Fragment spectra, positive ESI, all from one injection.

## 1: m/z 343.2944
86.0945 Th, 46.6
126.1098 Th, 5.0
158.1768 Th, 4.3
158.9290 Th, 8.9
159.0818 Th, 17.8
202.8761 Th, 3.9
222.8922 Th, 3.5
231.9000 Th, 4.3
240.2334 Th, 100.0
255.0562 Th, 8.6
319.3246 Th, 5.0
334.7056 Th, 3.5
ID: Tentative composition C19H39N2O3+. (p = 0.56). RT 0.8 min.
Peaks: 240.2334 C15H30NO+

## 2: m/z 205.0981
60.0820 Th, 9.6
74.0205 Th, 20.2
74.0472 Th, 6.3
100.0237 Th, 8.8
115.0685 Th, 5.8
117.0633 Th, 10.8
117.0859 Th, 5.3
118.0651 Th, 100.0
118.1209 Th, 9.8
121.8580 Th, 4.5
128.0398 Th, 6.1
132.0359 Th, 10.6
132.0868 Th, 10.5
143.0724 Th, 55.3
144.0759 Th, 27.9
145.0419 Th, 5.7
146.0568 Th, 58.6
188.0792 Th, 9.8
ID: Tentatively Tryptophan, NC(Cc1c[nH]c2ccccc12)C(=O)O (C11H12N2O2, [M+H]+). (p = 0.58). RT 0.6 min.
Ranked candidates for C11H12N2O2 [M+H]+: Tryptophan, NC(Cc1c[nH]c2ccccc12)C(=O)O 0.58 | something else 0.42
Peaks: 118.0651 C8H8N+ | 143.0724 C10H9N+•

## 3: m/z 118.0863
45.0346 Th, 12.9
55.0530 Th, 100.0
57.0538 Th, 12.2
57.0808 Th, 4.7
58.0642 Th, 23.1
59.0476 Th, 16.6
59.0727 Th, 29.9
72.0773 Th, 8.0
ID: Ion formula C5H12NO2+; adduct and structure open. A better scan would help confirm this. RT 0.5 min.

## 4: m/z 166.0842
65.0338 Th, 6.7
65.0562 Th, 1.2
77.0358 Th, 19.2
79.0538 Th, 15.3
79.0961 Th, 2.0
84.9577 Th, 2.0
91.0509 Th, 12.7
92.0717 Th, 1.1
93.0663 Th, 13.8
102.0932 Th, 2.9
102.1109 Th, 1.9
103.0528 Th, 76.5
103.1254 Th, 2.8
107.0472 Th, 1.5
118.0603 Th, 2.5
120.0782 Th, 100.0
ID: Mass differences fit CH2O2 to 120.0782, C2H5NO2 to 91.0509. Low-mass fragments fit 79.0538 C6H7+. Ranked ion formulas (unconfirmed): C7H13NNaO2+ (64% of fragment height). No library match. RT 0.5 min.

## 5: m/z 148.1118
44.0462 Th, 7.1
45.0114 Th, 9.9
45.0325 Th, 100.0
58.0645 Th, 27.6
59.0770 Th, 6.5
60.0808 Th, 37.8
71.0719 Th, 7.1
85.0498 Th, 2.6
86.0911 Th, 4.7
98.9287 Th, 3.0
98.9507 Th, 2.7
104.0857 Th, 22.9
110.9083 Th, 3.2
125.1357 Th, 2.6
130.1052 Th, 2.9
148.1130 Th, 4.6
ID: No confident formula. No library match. RT 0.5 min.

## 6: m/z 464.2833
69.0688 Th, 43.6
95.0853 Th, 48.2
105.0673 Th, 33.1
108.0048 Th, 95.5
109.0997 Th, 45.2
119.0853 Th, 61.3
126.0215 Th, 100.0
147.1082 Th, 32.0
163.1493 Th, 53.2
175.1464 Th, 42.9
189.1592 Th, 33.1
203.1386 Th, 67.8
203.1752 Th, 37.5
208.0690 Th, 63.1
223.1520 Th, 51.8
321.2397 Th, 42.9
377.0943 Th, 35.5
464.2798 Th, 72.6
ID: Tentative composition C26H42NO4S+. RT 0.6 min.

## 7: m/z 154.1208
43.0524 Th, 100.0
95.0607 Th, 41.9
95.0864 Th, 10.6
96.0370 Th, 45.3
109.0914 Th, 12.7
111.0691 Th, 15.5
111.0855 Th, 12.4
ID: Low-mass fragments fit 95.0607 C5H7N2+. No confident formula. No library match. RT 0.3 min.

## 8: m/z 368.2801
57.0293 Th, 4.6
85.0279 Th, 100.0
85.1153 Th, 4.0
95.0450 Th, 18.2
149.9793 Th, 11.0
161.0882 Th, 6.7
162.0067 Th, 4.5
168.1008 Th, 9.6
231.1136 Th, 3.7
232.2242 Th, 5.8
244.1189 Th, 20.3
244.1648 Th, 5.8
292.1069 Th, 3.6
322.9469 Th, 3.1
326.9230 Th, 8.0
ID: Tentative composition C21H38NO4+. Class: Fatty Acyls. (p = 0.80). RT 0.8 min.
Peaks: 85.0279 C4H5O2+

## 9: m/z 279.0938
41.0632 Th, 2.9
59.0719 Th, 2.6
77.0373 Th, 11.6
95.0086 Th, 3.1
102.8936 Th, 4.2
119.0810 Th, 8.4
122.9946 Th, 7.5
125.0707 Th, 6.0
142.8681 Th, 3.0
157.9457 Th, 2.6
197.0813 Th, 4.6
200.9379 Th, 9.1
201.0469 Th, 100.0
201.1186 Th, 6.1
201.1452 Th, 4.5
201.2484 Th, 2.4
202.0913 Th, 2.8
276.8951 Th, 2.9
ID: Mass differences fit C6H6 to 201.0469. Low-mass fragments fit 119.0810 C4H11N2O2+. No confident formula. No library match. RT 0.7 min.

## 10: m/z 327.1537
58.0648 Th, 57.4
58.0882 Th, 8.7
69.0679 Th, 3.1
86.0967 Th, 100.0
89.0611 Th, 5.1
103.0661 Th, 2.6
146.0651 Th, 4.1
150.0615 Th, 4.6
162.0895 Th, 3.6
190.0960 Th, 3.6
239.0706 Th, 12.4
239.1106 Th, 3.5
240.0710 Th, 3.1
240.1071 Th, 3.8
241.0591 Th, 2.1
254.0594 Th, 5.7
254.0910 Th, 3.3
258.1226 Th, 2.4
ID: Low-mass fragments fit 86.0967 C5H12N+, 58.0648 C3H8N+. No confident formula. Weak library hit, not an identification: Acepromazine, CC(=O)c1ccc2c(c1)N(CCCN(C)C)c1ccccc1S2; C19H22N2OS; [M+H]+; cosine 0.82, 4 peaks. RT 0.6 min.

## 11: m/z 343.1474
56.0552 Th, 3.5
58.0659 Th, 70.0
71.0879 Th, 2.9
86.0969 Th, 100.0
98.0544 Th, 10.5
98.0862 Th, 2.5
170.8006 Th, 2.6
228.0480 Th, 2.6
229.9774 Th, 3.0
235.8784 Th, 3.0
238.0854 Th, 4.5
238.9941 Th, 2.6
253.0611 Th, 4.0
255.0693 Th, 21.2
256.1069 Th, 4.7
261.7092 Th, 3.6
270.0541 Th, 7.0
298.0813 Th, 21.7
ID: Tentative composition C19H23N2O2S+. Class: Benzothiazines. (p = 0.68). RT 0.6 min.
Ranked candidates for C19H22N2O2S [M+H]+: CN(C)CCCN1c2ccccc2Sc2ccc(C(=O)CO)cc21 (in silico) 0.08 | CC(=O)c1ccc2c(c1)N(CCCN(C)C)c1ccc(O)cc1S2 0.03 | CC(=O)c1ccc2c(c1)N(CCCN(C)C)c1ccccc1S2=O (in silico) 0.03 | CC(=O)c1cc2c(cc1O)Sc1ccccc1N2CCCN(C)C (in silico) 0.03 | something else 0.83
Peaks: 58.0659 C3H8N+ | 86.0969 C5H12N+ | 238.0854 C15H12NO2+

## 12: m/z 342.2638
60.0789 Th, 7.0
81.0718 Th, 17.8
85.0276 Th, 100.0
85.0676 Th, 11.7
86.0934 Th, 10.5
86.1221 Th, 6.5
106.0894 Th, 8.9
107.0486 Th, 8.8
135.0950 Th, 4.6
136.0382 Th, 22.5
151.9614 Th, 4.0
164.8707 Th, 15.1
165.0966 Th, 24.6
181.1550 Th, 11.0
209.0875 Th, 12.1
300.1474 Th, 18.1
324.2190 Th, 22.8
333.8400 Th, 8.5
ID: Tentative composition C19H36NO4+. Some main peaks are unassigned, so the spectrum may be mixed. RT 0.7 min.

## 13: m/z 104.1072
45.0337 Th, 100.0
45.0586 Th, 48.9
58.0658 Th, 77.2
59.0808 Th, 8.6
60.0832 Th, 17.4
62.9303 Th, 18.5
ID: [M]+ of C5H14NO; a weak lead is Choline, C[N+](C)(C)CCO or something close to it. (p = 0.57). RT 0.8 min.
Ranked candidates for C5H14NO [M]+: Choline, C[N+](C)(C)CCO 0.38 | 1-hydroxyethyl(trimethyl)azanium, CC(O)[N+](C)(C)C 0.03 | something else 0.59
Peaks: 45.0337 C2H5O+ | 58.0658 C3H8N+

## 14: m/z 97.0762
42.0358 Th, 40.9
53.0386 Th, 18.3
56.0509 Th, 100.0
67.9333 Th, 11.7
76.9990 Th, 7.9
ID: Ion formula C5H9N2+; adduct and structure open. RT 0.2 min.

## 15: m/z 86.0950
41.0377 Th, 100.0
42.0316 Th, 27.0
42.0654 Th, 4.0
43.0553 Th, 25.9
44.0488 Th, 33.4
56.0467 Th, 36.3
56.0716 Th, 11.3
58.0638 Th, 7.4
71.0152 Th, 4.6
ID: Mass differences fit C3H6 to 44.0488, C2H7N to 41.0377. Low-mass fragments fit 44.0488 C2H6N+, 41.0377 C3H5+. No confident formula. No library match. RT 0.5 min.

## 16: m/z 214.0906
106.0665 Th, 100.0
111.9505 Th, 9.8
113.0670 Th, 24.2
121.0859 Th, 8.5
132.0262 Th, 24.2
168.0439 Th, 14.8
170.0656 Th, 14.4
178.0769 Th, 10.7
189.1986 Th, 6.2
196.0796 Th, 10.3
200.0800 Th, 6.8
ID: Mass differences fit H2O to 196.0796. No confident formula. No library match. RT 0.4 min.

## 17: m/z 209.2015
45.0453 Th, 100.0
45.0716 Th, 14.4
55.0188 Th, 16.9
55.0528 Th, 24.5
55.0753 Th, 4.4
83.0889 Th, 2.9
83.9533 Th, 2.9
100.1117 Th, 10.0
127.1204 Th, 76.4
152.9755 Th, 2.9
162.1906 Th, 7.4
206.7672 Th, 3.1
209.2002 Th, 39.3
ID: Tentative composition C13H25N2+. The call may need more than this one scan. RT 0.6 min.

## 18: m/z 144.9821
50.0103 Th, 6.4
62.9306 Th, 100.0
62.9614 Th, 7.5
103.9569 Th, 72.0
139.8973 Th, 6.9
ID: Reads as inorganic or metal-containing ion. (p = 0.80). RT 0.1 min.

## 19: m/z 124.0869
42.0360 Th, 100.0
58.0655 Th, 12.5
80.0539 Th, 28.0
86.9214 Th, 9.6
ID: Ion formula C6H10N3+; adduct and structure open. A better scan would help confirm this. Some main peaks are unassigned, so the spectrum may be mixed. RT 0.3 min.

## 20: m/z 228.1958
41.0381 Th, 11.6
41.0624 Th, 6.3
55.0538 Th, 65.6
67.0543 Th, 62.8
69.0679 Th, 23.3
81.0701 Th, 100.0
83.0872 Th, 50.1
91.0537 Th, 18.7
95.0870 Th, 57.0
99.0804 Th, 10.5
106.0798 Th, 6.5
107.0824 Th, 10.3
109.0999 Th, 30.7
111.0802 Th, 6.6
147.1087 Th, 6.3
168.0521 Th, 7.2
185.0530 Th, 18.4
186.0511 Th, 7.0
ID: Ion formula C13H26NO2+; adduct and structure open. A better scan would help confirm this. (p = 0.96). RT 0.7 min.
Peaks: 41.0381 C3H5+ | 55.0538 C4H7+ | 67.0543 C5H7+ | 81.0701 C6H9+ | 91.0537 C7H7+ | 99.0804 C6H11O+ | 111.0802 C7H11O+

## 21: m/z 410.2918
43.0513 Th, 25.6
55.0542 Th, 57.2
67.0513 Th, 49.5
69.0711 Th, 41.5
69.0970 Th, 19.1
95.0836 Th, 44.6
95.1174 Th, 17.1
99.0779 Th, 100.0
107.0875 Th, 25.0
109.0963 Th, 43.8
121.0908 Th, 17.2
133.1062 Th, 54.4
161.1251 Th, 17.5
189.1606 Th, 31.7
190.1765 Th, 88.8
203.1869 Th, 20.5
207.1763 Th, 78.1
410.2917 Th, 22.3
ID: Low-mass fragments fit 55.0542 C4H7+. No confident formula. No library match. RT 0.8 min.

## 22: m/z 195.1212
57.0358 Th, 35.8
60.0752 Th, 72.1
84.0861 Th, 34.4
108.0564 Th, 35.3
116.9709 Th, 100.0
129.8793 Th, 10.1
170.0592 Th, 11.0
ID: Ion formula C11H16NO2+; adduct and structure open. What was isolated is the M+1 isotope of that ion. RT 0.4 min.

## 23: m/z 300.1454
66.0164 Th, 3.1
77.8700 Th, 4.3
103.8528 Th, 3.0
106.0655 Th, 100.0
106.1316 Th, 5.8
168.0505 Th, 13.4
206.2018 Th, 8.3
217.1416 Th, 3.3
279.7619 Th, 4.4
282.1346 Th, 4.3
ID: Ranked ion formulas (unconfirmed): C14H22NO6+ (52% of fragment height). If right, neutral C14H21NO6, [M+H]+. Under C14H22NO6+: peaks explained: 282.1346 C14H20NO5+, 168.0505 C4H10NO6+, 106.0655 C7H8N+. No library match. RT 0.1 min.

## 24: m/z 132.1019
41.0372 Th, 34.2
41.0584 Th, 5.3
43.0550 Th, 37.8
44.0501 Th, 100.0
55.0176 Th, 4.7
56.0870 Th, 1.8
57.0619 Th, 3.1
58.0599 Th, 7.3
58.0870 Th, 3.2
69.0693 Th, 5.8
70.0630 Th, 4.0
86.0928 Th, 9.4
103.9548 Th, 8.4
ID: Ion C6H14NO2+, likely [M+H]+ of C6H13NO2; structure open. Class: Carboxylic acids and derivatives. A better scan would help confirm this. (p = 0.93). RT 0.5 min.
Ranked candidates for C6H13NO2 [M+H]+: Leucine, CC(C)CC(N)C(=O)O 0.36 | Isoleucine, CCC(C)C(N)C(=O)O 0.18 | something else 0.46
Peaks: 43.0550 C3H7+ | 44.0501 C2H6N+ | 55.0176 C3H3O+ | 69.0693 C5H9+

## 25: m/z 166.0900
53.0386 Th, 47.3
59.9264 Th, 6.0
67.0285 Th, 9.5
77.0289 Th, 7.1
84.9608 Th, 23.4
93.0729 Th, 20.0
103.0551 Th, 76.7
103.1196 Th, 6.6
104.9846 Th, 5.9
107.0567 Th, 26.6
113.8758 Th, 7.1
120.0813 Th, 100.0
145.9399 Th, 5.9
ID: No confident formula. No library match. RT 0.7 min.

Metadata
Source: Canis lupus familiaris
This injection: method: LC-QTOF CSH column, positive mode, MS/MS; material: duodenum contents (pooled)
Dataset: Metabolomics Workbench ST000328 - GNPS - Primary metabolites at different points along dog gastrointestinal tract (CSH chromatography)
Tags: Metabolomics Workbench, ST000328, Metabolomics
Accession: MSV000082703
